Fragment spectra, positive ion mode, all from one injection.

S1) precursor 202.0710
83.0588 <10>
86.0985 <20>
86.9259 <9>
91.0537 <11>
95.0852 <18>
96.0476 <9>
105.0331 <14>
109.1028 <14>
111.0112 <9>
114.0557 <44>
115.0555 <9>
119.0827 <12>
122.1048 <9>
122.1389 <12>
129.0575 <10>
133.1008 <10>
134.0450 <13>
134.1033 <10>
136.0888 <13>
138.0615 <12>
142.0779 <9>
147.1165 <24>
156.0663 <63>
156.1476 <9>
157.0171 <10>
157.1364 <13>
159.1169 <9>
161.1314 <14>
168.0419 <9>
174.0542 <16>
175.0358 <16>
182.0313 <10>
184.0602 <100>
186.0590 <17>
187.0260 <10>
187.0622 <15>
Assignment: C8H12NO5+; most likely C8H11NO5 as [M+H]+. No structure assigned. It comes off at 0.7 min.
Assigned peaks: m/z 184.0602 C8H10NO4+ (loss of H2O) | m/z 156.0663 C7H10NO3+ (loss of CH2O2) | m/z 134.0450 C4H8NO4+ (loss of C4H4O) | m/z 114.0557 C5H8NO2+ (loss of C3H4O3) | m/z 105.0331 C7H5O+ (loss of CH7NO4) | m/z 95.0852 C7H11+ | m/z 91.0537 C7H7+

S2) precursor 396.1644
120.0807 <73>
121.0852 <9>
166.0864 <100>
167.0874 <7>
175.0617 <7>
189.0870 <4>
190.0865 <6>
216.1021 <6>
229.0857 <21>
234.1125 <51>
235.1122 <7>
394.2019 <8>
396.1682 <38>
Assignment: Best ion formula, uncertain: C19H26NO8+. It comes off at 0.7 min.
Assigned peaks: m/z 396.1682 C19H26NO8+ precursor | m/z 235.1122 C17H15O+ | m/z 234.1125 C13H16NO3+ | m/z 229.0857 C14H13O3+ | m/z 216.1021 C13H14NO2+ | m/z 190.0865 C11H12NO2+ | m/z 166.0864 C9H12NO2+ | m/z 120.0807 C8H10N+

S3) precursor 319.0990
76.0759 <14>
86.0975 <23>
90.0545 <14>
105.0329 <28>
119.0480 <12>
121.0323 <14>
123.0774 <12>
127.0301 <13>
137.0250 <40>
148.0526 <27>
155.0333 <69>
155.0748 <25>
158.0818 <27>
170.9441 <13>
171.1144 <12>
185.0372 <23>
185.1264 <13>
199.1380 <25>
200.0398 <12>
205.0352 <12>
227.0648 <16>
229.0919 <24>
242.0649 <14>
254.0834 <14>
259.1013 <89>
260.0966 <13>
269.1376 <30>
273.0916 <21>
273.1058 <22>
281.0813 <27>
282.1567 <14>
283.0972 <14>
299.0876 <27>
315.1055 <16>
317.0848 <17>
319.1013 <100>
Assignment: By mass alone: 90.0545 C3H8NO2+, 76.0759 C3H10NO+. It comes off at 0.8 min.

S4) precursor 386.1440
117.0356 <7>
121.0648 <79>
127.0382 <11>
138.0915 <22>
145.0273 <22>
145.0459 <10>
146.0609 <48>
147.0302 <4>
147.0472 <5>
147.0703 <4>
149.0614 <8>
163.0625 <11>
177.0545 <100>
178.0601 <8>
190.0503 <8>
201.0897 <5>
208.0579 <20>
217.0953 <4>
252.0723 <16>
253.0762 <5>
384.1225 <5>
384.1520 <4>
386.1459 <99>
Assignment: C17H24NO9+; most likely C17H23NO9 as [M+H]+. No structure assigned. It comes off at 1.1 min.
Chance of each structure for C17H23NO9 [M+H]+: NCCc1ccc(OC2OC(COC(=O)CC(=O)O)C(O)C(O)C2O)cc1 (in silico) 0.21 | none of these 0.79
Assigned peaks: m/z 386.1459 C17H24NO9+ precursor | m/z 252.0723 C8H14NO8+ | m/z 190.0503 C10H8NO3+ | m/z 177.0545 C10H9O3+ | m/z 163.0625 C9H9NO2+• | m/z 146.0609 C9H8NO+ | m/z 138.0915 C8H12NO+ | m/z 127.0382 C6H7O3+ | m/z 121.0648 C8H9O+

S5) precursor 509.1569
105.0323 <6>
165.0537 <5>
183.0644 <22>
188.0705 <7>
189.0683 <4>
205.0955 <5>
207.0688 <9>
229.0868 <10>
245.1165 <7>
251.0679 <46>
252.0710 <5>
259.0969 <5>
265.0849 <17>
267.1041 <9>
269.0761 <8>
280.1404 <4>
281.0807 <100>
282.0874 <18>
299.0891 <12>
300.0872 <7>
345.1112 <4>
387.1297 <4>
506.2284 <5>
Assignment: Reads as metal adduct ion. It comes off at 1.1 min.

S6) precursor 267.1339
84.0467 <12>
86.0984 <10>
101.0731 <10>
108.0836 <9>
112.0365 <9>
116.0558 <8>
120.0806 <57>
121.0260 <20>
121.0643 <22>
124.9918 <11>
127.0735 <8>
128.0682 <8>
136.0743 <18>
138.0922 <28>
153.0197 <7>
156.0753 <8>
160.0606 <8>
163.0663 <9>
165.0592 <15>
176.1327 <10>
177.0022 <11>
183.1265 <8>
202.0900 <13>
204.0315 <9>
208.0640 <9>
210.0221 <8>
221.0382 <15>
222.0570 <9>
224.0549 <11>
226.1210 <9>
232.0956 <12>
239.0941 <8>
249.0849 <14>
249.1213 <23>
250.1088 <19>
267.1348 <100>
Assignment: C13H19N2O4+; most likely C13H18N2O4 as [M+H]+. No structure assigned. It comes off at 1.2 min.

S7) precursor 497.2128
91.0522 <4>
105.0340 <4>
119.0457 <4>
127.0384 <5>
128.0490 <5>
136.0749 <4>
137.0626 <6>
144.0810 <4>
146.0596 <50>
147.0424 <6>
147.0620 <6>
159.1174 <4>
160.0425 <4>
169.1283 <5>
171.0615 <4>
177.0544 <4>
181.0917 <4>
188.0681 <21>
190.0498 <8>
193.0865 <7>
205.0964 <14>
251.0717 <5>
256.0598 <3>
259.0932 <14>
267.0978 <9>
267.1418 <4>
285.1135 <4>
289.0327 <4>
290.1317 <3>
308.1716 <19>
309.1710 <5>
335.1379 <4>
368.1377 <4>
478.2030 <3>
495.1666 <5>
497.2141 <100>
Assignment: By mass alone: 159.1174 C12H15+, 144.0810 C10H10N+, 128.0490 C9H6N+. It comes off at 1.2 min.

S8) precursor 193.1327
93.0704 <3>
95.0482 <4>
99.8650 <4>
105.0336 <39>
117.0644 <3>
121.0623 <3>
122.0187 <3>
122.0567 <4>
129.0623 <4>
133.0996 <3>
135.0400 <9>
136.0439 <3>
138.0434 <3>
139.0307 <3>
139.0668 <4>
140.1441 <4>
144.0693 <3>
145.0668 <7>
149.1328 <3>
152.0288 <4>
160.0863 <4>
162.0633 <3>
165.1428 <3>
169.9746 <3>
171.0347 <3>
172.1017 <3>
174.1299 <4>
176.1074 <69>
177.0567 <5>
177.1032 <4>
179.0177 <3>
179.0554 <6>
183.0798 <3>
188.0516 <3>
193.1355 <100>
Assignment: Formula candidates: C11H17N2O+, score 0.55. The first would be C11H16N2O as [M+H]+. Under C11H17N2O+: fragments: 177.1032 C10H13N2O+, 176.1074 C11H14NO+, 105.0336 C7H5O+, 95.0482 C6H7O+, 93.0704 C7H9+. It comes off at 1.2 min.

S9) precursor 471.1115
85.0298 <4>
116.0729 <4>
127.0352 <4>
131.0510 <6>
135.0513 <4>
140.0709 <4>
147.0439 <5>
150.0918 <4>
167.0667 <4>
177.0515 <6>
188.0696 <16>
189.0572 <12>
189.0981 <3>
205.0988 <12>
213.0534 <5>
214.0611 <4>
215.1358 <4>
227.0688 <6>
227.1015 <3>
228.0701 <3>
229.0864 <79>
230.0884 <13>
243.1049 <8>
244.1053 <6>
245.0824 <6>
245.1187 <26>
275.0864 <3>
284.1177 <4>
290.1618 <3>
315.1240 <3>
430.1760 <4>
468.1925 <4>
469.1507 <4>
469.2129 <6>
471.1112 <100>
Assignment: By mass alone: 150.0918 C9H12NO+, 140.0709 C7H10NO2+. It comes off at 1.2 min.

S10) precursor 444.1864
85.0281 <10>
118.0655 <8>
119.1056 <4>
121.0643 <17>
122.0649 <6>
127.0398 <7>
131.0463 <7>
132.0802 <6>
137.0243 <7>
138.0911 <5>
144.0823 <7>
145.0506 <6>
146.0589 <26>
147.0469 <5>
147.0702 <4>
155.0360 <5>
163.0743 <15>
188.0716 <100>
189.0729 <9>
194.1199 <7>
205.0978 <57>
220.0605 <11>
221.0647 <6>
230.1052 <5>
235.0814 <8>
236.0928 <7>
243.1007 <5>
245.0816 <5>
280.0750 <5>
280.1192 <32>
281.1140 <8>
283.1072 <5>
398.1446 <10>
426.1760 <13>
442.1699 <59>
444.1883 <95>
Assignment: Best ion formula, uncertain: C20H30NO10+. This ion alone may not settle the call. It comes off at 1.2 min.
Assigned peaks: m/z 444.1883 C20H30NO10+ precursor | m/z 426.1760 C20H28NO9+ (loss of H2O) | m/z 398.1446 C18H24NO9+ (loss of C2H6O) | m/z 280.1192 C14H18NO5+ | m/z 243.1007 C15H15O3+ | m/z 236.0928 C12H14NO4+ | m/z 235.0814 C9H15O7+ | m/z 221.0647 C8H13O7+ | m/z 220.0605 C11H10NO4+ | m/z 188.0716 C11H10NO2+ | m/z 138.0911 C8H12NO+ | m/z 137.0243 C7H5O3+ | m/z 132.0802 C9H10N+ | m/z 127.0398 C6H7O3+ | m/z 121.0643 C8H9O+ | m/z 118.0655 C8H8N+ | m/z 85.0281 C4H5O2+

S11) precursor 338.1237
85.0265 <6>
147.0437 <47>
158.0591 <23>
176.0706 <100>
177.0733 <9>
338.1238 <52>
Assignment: Precursor loses C6H10O5 to 176.0706, C6H12O6 to 158.0591. It comes off at 1.3 min.

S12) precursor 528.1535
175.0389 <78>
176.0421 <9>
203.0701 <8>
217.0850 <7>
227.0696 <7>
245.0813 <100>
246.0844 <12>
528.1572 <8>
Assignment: Best ion formula, uncertain: C23H30NO11S+. It comes off at 1.4 min.
Assigned peaks: m/z 528.1572 C23H30NO11S+ precursor | m/z 245.0813 C14H13O4+ | m/z 227.0696 C14H11O3+ | m/z 217.0850 C13H13O3+ | m/z 203.0701 C12H11O3+ | m/z 175.0389 C10H7O3+

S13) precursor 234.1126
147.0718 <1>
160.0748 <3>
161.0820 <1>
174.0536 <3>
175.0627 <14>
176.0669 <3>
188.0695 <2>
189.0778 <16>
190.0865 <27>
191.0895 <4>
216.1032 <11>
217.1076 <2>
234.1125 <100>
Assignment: The ion is C13H16NO3+. A better scan would help confirm this. It comes off at 1.5 min.
Assigned peaks: m/z 234.1125 C13H16NO3+ precursor | m/z 190.0865 C11H12NO2+ (loss of C2H4O) | m/z 189.0778 C11H11NO2+• | m/z 175.0627 C10H9NO2+• | m/z 160.0748 C10H10NO+ (loss of C3H6O2)

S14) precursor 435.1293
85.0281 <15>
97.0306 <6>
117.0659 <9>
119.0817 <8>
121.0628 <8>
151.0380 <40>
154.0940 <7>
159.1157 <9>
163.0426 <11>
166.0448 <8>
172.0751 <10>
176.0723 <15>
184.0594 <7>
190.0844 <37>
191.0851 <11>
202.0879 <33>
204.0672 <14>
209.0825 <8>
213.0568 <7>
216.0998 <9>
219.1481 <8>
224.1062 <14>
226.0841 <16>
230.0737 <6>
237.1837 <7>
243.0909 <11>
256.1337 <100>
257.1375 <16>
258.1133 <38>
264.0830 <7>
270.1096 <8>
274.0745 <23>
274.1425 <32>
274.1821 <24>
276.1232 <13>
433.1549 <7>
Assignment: The ion is C21H23O10+. A better scan would help confirm this. Some main peaks are unassigned, so the spectrum may be mixed. It comes off at 1.5 min.

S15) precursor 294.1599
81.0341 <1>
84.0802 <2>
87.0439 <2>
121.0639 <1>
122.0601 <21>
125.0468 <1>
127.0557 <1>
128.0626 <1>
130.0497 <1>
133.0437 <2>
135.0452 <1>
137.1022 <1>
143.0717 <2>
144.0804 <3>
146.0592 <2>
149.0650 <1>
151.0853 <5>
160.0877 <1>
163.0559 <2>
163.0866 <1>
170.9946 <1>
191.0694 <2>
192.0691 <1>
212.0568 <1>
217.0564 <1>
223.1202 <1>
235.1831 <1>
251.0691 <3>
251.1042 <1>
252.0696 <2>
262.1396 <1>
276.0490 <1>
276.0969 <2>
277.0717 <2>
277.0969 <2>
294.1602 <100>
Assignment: C18H20N3O+; most likely C18H19N3O as [M+H]+. No structure assigned. It comes off at 1.8 min.
Assigned peaks: m/z 294.1602 C18H20N3O+ precursor | m/z 163.0866 C9H11N2O+ | m/z 160.0877 C9H10N3+ | m/z 146.0592 C9H8NO+ | m/z 144.0804 C10H10N+ | m/z 122.0601 C7H8NO+ | m/z 84.0802 C5H10N+ | m/z 81.0341 C5H5O+

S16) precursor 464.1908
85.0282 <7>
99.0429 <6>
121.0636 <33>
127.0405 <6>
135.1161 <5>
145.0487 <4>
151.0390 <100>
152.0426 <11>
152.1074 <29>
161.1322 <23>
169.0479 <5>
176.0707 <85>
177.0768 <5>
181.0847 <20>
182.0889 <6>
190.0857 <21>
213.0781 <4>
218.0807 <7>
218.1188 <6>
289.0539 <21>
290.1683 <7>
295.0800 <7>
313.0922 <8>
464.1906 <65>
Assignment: By mass alone: 161.1322 C12H17+, 152.1074 C9H14NO+, 135.1161 C10H15+, 85.0282 C4H5O2+. It comes off at 1.8 min.

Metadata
Organism or sample type: Citrus sinensis
MS platform: maXis 4G
Preparation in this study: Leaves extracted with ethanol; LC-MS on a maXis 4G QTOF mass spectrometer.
Material: leaf
Extract: ethanol
Method: maXis 4G LC-MS
Study: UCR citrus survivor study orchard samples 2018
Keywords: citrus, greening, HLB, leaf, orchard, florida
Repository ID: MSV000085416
